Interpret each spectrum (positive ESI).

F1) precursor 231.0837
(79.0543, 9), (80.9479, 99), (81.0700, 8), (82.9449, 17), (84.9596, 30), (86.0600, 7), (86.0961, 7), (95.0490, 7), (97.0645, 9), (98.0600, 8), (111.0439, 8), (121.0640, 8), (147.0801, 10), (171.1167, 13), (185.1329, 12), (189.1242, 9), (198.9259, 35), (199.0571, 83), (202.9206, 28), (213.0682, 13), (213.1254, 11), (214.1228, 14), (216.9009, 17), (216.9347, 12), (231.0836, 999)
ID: Fragments with one fitting formula: 171.1167 C13H15+, 86.0600 C4H8NO+, 81.0700 C6H9+, 79.0543 C6H7+. No formula scored well. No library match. Retention time: 0.8 min.

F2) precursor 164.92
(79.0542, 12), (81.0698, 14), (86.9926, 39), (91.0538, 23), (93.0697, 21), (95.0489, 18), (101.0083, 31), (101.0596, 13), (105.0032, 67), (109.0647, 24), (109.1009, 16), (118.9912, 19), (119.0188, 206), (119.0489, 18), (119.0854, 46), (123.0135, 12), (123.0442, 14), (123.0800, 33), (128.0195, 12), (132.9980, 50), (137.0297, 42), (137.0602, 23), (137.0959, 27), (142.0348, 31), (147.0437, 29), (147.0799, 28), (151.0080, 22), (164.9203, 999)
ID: No formula scored well. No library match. Retention time: 0.8 min.

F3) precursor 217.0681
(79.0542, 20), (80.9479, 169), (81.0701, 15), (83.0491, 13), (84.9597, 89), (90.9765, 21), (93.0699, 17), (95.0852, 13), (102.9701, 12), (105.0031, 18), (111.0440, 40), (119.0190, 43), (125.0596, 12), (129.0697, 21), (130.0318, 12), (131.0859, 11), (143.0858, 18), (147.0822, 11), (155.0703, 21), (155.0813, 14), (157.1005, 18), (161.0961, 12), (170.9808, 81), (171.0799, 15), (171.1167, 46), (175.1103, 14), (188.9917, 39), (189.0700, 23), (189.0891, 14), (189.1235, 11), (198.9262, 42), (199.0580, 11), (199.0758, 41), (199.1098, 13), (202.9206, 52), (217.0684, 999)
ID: Likely inorganic or metal-containing ion. This scan alone may not settle the call. Retention time: 0.8 min.

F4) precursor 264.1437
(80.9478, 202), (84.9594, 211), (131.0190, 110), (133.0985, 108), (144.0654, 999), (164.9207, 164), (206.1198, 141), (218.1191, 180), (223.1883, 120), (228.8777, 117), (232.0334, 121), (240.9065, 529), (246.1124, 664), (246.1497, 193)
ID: Likely inorganic or metal-containing ion. This scan alone may not settle the call. Retention time: 0.8 min.

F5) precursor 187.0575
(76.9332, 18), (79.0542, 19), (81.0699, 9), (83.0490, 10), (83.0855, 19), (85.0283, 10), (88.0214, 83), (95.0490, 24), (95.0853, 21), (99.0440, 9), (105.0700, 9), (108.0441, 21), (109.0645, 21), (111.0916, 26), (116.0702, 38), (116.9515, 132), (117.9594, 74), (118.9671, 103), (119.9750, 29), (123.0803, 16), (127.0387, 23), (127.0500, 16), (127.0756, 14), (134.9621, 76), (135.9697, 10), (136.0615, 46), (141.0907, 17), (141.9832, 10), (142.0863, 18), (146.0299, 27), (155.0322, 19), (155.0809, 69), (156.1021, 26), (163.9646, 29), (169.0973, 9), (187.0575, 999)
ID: Fragments with one fitting formula: 127.0500 C5H7N2O2+. No formula scored well. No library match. Retention time: 0.9 min.

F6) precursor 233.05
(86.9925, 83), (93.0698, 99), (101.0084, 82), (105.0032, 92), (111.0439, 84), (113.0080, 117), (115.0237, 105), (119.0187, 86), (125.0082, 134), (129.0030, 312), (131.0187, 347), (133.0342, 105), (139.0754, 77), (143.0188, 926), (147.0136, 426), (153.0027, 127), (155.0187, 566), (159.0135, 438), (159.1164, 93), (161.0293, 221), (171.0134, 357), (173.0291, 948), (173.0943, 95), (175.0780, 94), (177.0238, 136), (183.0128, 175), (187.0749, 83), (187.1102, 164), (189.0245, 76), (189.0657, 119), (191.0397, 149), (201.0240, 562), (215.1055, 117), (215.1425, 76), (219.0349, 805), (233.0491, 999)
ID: No formula scored well. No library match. Retention time: 0.9 min.

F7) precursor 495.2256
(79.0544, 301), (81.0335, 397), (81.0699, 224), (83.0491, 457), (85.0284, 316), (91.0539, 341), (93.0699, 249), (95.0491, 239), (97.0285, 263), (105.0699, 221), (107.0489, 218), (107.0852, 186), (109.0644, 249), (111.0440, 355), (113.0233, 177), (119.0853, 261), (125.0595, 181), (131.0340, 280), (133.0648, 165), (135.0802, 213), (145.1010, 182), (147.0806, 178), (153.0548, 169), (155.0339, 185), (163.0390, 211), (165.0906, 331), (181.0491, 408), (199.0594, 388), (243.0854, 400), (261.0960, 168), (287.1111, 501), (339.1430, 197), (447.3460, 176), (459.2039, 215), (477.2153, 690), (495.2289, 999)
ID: Fragments with one fitting formula: 119.0853 C9H11+, 97.0285 C5H5O2+, 93.0699 C7H9+, 91.0539 C7H7+, 85.0284 C4H5O2+, 81.0699 C6H9+, 81.0335 C5H5O+, 79.0544 C6H7+. No formula scored well. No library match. Retention time: 0.9 min.

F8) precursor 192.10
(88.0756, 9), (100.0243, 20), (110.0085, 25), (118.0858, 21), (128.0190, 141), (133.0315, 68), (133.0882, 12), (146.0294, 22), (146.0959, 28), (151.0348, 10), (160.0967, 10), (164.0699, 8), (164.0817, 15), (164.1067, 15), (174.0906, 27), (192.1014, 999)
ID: Fragments with one fitting formula: 146.0959 C10H12N+, 118.0858 C5H12NO2+, 88.0756 C4H10NO+. No formula scored well. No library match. Retention time: 0.9 min.

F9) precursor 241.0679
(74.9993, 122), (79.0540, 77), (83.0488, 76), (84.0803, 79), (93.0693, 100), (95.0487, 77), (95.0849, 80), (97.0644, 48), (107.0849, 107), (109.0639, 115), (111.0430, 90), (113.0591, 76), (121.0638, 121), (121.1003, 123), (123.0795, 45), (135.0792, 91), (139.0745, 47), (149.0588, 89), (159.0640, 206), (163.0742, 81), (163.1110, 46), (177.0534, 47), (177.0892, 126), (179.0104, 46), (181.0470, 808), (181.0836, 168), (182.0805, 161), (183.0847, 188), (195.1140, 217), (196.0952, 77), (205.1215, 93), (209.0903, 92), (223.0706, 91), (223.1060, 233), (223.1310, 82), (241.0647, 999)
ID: Fragments with one fitting formula: 79.0540 C6H7+. No formula scored well. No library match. Retention time: 0.9 min.

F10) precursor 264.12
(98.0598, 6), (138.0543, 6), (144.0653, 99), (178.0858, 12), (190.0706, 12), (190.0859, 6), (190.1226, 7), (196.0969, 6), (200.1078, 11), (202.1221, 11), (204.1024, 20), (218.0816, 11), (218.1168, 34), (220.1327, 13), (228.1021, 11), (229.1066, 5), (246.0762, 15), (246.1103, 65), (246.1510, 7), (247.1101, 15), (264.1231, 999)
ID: Fragments with one fitting formula: 144.0653 C6H10NO3+. No formula scored well. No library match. Retention time: 0.9 min.

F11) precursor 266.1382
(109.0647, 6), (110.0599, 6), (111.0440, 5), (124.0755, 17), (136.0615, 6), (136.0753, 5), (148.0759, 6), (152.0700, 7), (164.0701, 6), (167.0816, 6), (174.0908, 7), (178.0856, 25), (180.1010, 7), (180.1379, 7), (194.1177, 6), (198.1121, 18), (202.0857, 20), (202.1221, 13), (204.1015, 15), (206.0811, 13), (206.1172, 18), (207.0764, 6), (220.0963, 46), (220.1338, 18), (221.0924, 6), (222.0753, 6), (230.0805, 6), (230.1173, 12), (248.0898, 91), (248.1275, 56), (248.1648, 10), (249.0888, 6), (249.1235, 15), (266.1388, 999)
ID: No formula scored well. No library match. Retention time: 0.9 min.

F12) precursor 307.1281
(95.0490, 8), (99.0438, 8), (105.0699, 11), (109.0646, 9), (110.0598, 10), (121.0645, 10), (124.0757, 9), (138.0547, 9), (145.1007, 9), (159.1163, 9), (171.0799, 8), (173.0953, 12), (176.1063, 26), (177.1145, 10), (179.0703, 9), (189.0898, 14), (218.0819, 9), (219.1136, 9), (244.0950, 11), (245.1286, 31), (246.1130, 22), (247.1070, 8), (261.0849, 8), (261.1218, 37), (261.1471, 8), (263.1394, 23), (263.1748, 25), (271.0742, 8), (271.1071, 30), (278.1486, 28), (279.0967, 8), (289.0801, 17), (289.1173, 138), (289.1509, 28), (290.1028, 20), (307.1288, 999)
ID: Fragments with one fitting formula: 159.1163 C12H15+, 124.0757 C7H10NO+, 105.0699 C8H9+. No formula scored well. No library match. Retention time: 0.9 min.

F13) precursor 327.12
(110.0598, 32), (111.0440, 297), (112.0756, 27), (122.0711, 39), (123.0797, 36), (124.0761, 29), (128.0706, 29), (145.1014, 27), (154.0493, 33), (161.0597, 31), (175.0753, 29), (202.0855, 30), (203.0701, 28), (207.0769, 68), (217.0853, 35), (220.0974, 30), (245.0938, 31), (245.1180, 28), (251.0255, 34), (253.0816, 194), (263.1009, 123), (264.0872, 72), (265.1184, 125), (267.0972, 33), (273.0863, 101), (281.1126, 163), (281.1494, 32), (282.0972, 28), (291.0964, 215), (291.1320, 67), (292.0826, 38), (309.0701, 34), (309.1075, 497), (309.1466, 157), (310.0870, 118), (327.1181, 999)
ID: Fragments with one fitting formula: 128.0706 C6H10NO2+, 124.0761 C7H10NO+. No formula scored well. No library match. Retention time: 1.0 min.

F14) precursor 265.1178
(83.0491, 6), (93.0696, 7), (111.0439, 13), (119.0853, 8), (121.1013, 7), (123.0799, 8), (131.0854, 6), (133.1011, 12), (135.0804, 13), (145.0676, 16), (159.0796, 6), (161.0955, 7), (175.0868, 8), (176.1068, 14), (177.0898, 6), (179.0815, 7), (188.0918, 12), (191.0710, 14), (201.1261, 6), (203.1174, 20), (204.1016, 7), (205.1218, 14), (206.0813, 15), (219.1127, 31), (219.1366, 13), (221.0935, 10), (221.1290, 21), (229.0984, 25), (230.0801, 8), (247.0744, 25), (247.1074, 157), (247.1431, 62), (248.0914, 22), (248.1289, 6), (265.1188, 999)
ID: Fragments with one fitting formula: 135.0804 C9H11O+, 119.0853 C9H11+. No formula scored well. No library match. Retention time: 1.0 min.

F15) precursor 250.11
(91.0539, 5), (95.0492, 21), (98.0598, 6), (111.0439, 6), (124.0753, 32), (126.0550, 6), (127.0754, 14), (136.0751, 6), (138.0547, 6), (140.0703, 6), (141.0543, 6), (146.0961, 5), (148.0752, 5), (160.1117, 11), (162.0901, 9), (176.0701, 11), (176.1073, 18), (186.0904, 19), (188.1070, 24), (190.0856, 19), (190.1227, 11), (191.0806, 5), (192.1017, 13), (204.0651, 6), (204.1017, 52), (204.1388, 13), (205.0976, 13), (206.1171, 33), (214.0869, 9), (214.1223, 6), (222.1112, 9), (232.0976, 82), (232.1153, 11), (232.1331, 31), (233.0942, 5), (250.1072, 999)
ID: Probably not a sample metabolite as such: calcium adduct ion, CaC10H18N4O+. Retention time: 1.0 min.

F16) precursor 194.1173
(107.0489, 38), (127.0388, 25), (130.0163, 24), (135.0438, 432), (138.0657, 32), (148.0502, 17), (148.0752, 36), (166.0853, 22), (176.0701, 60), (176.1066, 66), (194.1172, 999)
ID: Fragments with one fitting formula: 138.0657 C6H8N3O+. No formula scored well. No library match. Retention time: 1.0 min.
